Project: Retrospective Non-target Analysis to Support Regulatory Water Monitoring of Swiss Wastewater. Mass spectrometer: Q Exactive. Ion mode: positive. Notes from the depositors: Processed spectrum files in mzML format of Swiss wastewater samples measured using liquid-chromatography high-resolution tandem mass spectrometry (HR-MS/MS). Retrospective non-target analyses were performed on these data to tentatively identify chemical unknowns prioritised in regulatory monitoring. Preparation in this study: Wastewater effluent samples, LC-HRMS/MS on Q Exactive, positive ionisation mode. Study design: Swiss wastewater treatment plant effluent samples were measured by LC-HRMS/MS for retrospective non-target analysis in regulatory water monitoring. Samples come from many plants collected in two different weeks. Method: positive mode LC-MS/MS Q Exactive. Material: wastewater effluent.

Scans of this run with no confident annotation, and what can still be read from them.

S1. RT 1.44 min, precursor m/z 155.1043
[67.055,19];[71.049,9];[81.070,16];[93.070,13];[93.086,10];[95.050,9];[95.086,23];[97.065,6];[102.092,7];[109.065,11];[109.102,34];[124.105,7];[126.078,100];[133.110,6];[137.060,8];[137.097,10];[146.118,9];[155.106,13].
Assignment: Small ions: 109.065 C7H9O+, 102.092 C5H12NO+, 97.065 C6H9O+, 95.050 C6H7O+, 81.070 C6H9+.

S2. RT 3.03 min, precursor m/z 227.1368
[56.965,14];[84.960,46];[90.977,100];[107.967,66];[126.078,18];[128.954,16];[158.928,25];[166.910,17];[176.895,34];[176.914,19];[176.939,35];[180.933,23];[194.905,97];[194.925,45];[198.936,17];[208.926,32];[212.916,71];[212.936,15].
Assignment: No confident match or formula.

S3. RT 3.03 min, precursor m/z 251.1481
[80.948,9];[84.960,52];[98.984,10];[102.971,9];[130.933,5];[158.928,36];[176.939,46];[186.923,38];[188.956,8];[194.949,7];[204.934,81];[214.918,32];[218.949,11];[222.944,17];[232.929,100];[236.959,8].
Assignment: Reads as inorganic or metal-containing ion.

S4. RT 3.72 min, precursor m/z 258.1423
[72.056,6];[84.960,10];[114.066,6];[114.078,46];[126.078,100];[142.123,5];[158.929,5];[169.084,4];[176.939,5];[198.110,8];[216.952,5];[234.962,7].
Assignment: Ion formula probably C7H16N9O2+.

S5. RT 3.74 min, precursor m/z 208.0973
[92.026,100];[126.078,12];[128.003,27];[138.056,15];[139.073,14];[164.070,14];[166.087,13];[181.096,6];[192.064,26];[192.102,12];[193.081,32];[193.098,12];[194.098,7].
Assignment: Losses from the precursor: C2H2O to 166.087. Small ions: 166.087 C9H12NO2+, 138.056 C7H8NO2+.

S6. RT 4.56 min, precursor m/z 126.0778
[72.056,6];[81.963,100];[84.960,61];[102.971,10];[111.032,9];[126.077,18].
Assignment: Likely formula C4H7N5 ([M+H]+, ion C4H8N5+). Much of the strong signal is not assigned to this ion.

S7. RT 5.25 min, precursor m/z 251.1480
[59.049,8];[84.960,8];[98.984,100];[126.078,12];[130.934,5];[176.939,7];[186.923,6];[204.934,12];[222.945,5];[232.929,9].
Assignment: Reads as inorganic or metal-containing ion.

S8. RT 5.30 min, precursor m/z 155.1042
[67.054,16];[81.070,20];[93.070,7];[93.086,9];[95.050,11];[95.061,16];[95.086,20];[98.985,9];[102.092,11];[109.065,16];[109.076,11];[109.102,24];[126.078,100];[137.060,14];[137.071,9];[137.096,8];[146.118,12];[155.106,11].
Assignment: Small ions: 109.076 C6H9N2+, 109.065 C7H9O+, 102.092 C5H12NO+, 95.061 C5H7N2+, 95.050 C6H7O+, 81.070 C6H9+.

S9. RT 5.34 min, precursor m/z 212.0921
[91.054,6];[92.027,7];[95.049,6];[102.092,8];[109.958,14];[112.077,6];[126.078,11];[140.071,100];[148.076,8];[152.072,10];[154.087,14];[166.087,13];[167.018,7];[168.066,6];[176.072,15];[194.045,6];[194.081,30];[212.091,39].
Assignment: Likely formula C10H13NO4 ([M+H]+, ion C10H14NO4+).
Peak formulas, by exact mass: 212.091 C10H14NO4+ precursor; 194.081 C10H12NO3+ (H2O lost); 176.072 C10H10NO2+ (2 H2O lost); 168.066 C8H10NO3+ (C2H4O lost); 166.087 C9H12NO2+ (CH2O2 lost); 154.087 C8H12NO2+ (C2H2O2 lost); 152.072 C8H10NO2+ (C2H4O2 lost); 148.076 C9H10NO+ (CH2O2 + H2O lost); 140.071 C7H10NO2+ (C3H4O2 lost); 112.077 C6H10NO+; 95.049 C6H7O+; 91.054 C7H7+

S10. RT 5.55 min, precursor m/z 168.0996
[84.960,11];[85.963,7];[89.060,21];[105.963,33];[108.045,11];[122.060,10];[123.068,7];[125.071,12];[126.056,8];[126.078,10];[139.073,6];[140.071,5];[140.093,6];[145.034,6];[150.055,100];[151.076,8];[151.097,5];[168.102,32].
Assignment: Ion formula probably C5H10N7+. The call may need more than this one scan.

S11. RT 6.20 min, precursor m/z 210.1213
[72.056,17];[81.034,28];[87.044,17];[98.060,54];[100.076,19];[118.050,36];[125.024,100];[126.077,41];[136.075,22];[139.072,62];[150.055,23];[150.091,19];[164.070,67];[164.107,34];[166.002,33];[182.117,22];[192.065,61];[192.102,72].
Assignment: Small ions: 100.076 C5H10NO+, 87.044 C4H7O2+, 72.056 C2H6N3+.

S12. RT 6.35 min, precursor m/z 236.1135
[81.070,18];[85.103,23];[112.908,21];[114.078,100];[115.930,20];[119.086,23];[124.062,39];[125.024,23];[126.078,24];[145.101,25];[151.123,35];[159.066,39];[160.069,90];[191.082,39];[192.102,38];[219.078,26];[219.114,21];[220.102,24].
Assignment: Small ions: 159.066 C7H11O4+.

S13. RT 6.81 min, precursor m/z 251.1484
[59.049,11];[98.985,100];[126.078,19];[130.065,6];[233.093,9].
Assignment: Small ions: 59.049 C3H7O+.

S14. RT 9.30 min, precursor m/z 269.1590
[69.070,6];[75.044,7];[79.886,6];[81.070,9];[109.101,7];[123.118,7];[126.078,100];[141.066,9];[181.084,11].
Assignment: Small ions: 109.101 C8H13+, 81.070 C6H9+, 75.044 C3H7O2+, 69.070 C5H9+.

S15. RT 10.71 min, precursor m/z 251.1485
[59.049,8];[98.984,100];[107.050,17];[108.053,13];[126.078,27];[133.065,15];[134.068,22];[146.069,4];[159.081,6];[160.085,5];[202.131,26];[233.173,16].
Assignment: Small ions: 107.050 C7H7O+, 59.049 C3H7O+.

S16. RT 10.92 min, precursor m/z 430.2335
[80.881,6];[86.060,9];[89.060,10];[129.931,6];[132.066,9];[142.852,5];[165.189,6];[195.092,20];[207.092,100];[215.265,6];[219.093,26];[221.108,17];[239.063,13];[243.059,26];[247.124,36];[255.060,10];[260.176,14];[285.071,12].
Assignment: Small ions: 132.066 C5H10NO3+, 89.060 C4H9O2+, 86.060 C4H8NO+.

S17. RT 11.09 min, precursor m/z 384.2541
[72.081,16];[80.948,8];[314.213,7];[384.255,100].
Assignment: Likely formula C24H33NO3 ([M+H]+, ion C24H34NO3+).
Candidates for C24H33NO3 [M+H]+, with the chance of each: 49% Denaverine, CCC(CC)COC(C(=O)OCCN(C)C)(c1ccccc1)c1ccccc1; 51% none of these
Peak formulas, by exact mass: 384.255 C24H34NO3+ precursor; 314.213 C20H28NO2+ (C4H6O lost); 72.081 C4H10N+

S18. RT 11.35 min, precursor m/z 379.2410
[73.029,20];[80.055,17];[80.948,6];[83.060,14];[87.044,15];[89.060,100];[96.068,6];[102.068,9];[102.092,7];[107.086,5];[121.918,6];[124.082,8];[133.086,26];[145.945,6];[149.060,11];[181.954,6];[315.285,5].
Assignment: Small ions: 133.086 C6H13O3+, 107.086 C8H11+, 102.092 C5H12NO+, 89.060 C4H9O2+, 87.044 C4H7O2+, 83.060 C4H7N2+, 73.029 C3H5O2+. Commonly read as 133.086 (polyethylene glycol unit), 89.060 (polyethylene glycol unit), though other structures fit.

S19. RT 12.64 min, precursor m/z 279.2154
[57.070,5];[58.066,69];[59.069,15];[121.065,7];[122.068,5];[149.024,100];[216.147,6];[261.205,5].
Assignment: Ion formula probably C17H28NO2+. The selected precursor is its M+1 isotope peak.

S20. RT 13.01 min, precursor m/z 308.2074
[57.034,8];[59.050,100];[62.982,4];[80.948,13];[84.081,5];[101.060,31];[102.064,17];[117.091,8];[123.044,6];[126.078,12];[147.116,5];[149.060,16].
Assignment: Tentative formulas, best first: C14H30NO6+ 0.60. The first would be C14H26O6 as [M+NH4]+. Under C14H30NO6+: peaks explained: 149.060 C9H9O2+, 123.044 C7H7O2+, 117.091 C6H13O2+, 101.060 C5H9O2+, 59.050 C3H7O+, 57.034 C3H5O+.

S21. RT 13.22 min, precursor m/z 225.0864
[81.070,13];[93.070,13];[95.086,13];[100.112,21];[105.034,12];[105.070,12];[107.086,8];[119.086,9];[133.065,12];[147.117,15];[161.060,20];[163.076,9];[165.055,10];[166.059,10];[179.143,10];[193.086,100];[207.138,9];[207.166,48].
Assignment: Small ions: 100.112 C6H14N+, 95.086 C7H11+, 93.070 C7H9+, 81.070 C6H9+.

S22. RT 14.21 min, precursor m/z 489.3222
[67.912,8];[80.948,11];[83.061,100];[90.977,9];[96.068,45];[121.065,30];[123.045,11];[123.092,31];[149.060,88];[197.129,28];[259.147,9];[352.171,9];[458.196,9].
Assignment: Small ions: 123.092 C7H11N2+, 123.045 C7H7O2+, 121.065 C8H9O+, 83.061 C4H7N2+.

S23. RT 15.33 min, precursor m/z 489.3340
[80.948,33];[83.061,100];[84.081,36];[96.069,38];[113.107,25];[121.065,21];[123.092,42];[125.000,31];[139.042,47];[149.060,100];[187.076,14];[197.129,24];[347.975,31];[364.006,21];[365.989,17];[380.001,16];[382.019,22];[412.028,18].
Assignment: Small ions: 123.092 C7H11N2+, 121.065 C8H9O+, 113.107 C6H13N2+, 84.081 C5H10N+, 83.061 C4H7N2+. Commonly read as 84.081 (lysine or pipecolate immonium), though other structures fit. Tentative formulas, best first: C28H45N2O5+ 0.38.

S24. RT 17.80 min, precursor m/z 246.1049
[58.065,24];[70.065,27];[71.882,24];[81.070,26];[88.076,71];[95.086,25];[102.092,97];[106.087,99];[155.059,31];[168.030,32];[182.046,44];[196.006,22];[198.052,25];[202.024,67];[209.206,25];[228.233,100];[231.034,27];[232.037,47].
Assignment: Small ions: 106.087 C4H12NO2+, 88.076 C4H10NO+, 81.070 C6H9+, 58.065 C3H8N+.
